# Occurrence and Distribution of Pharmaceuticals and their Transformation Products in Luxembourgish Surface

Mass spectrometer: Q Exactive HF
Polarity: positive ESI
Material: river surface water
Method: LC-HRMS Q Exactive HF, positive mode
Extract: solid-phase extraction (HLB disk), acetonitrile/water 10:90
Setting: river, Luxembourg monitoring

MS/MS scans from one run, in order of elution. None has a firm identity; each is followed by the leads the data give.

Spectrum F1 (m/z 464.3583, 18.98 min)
(57.070, 6) <C4H9+>
(83.086, 17) <C6H11+>
(89.060, 27)
(93.070, 11) <C7H9+>
(95.086, 6) <C7H11+>
(107.086, 19) <C8H11+>
(109.101, 6) <C8H13+>
(121.101, 21) <C9H13+>
(133.086, 11)
(135.117, 100) <C10H15+>
(149.133, 15) <C11H17+>
(151.097, 23) <C6H15O4+>
(191.179, 22) <C14H23+>
(195.123, 11) <C8H19O5+>
Ion C24H50NO7+, likely [M+NH4]+ of C24H46O7; structure open.

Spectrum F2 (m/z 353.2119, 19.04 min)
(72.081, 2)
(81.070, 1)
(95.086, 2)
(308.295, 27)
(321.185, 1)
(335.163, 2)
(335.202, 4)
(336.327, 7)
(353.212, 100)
Ion formula probably C18H34NaO3S+. This ion alone may not settle the call.

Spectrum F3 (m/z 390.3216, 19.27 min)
(59.049, 16) <C3H7O+>
(83.086, 12) <C6H11+>
(93.070, 14) <C7H9+>
(95.086, 44) <C7H11+>
(97.065, 12) <C6H9O+>
(103.076, 30) <C5H11O2+>
(107.086, 26) <C8H11+>
(109.101, 27) <C8H13+>
(121.101, 26) <C9H13+>
(135.117, 100) <C10H15+>
(153.127, 25) <C10H17O+>
(165.112, 39) <C7H17O4+>
(191.180, 12) <C14H23+>
(358.151, 13)
Ion C21H44NO5+, likely [M+NH4]+ of C21H40O5; structure open.

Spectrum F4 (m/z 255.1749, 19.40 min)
(95.086, 5) <C7H11+>
(109.102, 5) <C8H13+>
(157.102, 5) <C12H13+ (C6H10O lost)>
(171.117, 4) <C13H15+ (C5H8O lost)>
(185.097, 6) <C13H13O+ (C5H10 lost)>
(185.133, 3) <C14H17+ (C4H6O lost)>
(195.117, 5) <C15H15+ (C3H8O lost)>
(199.149, 8) <C15H19+ (C3H4O lost)>
(213.164, 3) <C16H21+ (C2H2O lost)>
(225.043, 4)
(227.180, 5) <C17H23+ (CO lost)>
(237.164, 4) <C18H21+ (H2O lost)>
(241.038, 6)
(255.175, 100) <C18H23O+ (precursor)>
Ion formula probably C18H23O+. Possibly formed in the source.

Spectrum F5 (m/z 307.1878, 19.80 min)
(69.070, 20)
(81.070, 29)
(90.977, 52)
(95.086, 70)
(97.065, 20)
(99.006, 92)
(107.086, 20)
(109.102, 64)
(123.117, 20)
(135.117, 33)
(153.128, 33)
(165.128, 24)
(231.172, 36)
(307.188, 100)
Fragments with one fitting formula: 165.128 C11H17O+, 153.128 C10H17O+, 135.117 C10H15+, 123.117 C9H15+, 109.102 C8H13+, 107.086 C8H11+, 97.065 C6H9O+, 95.086 C7H11+, 81.070 C6H9+, 69.070 C5H9+.

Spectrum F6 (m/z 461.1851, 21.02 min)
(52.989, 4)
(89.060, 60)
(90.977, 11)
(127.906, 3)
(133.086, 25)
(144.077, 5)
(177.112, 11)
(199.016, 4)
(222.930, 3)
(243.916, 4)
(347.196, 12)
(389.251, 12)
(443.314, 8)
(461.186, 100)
Candidate ion formulas, none certain: C22H29N4O5S+, score 0.16. Fragments with one fitting formula: 144.077 C5H10N3O2+, 133.086 C6H13O3+, 89.060 C4H9O2+. Often a marker: 133.086 (polyethylene glycol unit), 89.060 (polyethylene glycol unit); isomers are possible.

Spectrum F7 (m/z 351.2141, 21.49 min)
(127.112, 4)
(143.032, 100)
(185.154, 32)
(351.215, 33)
Unknown.

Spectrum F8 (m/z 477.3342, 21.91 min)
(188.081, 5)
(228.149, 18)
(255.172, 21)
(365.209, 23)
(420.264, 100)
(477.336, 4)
Candidate ion formulas, none certain: C30H46NaO3+, score 0.08.

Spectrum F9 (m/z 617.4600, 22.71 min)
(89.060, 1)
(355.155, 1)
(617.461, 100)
[M+Na]+ of C32H66O9; a weak lead is CCCCCCCCCCCCOCCOCCOCCOCCOCCOCCOCCOCCOCCCC or something close to it. Likely class: Organooxygen compounds. This ion alone may not settle the call.

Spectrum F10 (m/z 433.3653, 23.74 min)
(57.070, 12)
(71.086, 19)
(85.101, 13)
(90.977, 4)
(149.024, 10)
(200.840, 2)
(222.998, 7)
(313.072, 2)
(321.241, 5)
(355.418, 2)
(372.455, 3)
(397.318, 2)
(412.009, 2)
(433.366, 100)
Fragments with one fitting formula: 85.101 C6H13+, 71.086 C5H11+, 57.070 C4H9+.

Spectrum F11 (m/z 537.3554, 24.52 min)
(57.070, 33) <C4H9+>
(69.070, 13) <C5H9+>
(71.086, 36) <C5H11+>
(81.070, 24) <C6H9+>
(83.086, 21) <C6H11+>
(85.101, 17) <C6H13+>
(95.086, 29) <C7H11+>
(97.101, 15) <C7H13+>
(109.102, 21) <C8H13+>
(123.117, 10) <C9H15+>
(281.296, 21)
(282.279, 100)
(299.306, 22)
(401.179, 8)
Ion formula C29H54KO6+; adduct and structure open. Likely class: Glycerolipids. This ion alone may not settle the call.
